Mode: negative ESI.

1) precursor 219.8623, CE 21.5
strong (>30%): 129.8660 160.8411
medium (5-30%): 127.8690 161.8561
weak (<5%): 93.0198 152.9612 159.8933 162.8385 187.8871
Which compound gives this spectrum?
Likely inorganic or metal-containing ion. tR 6 s.

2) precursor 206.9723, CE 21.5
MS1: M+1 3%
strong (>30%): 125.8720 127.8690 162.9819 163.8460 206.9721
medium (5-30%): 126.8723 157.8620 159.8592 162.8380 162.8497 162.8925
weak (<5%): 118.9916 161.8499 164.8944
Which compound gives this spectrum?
Likely inorganic or metal-containing ion. tR 5 s.

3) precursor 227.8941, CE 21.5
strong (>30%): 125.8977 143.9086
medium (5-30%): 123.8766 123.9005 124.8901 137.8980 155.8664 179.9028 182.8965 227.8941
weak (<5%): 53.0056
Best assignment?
Likely inorganic or metal-containing ion. tR 5 s.

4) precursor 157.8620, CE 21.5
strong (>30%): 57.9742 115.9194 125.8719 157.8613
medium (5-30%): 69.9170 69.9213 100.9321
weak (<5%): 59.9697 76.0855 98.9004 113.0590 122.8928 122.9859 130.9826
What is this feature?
Likely inorganic or metal-containing ion. The spectrum may be mixed. tR 5 s.

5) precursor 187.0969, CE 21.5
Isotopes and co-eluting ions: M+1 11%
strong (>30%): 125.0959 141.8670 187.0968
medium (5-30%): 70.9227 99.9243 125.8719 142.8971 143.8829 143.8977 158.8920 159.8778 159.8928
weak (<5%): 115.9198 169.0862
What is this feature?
C9H15O4-; most likely C9H16O4 as [M-H]-. No structure assigned. tR 5 s.

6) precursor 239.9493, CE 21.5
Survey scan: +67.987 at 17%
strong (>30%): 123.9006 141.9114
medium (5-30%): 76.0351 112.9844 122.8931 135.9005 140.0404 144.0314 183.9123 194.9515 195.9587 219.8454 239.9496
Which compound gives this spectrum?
Likely inorganic or metal-containing ion. tR 6 s.

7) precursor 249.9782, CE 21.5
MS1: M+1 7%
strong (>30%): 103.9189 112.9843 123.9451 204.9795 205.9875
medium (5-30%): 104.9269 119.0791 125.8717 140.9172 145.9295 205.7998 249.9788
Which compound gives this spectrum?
Likely inorganic or metal-containing ion. tR 5 s.

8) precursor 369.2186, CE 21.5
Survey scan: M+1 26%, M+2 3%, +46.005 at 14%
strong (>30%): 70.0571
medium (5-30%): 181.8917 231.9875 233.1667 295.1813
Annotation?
Best ion formula, uncertain: C22H29N2O3-. A better scan would help confirm this. Much of the strong signal is not assigned to this ion. tR 6 s.

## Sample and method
Species: Solanum lycopersicum
MS platform: Thermo Q Exactive Plus Orbitrap
Strain: Moneymaker
Material: roots
Extract: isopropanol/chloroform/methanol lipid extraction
Treatment: control (no waterlogging)
Method: C30 reversed phase, negative mode
Sample: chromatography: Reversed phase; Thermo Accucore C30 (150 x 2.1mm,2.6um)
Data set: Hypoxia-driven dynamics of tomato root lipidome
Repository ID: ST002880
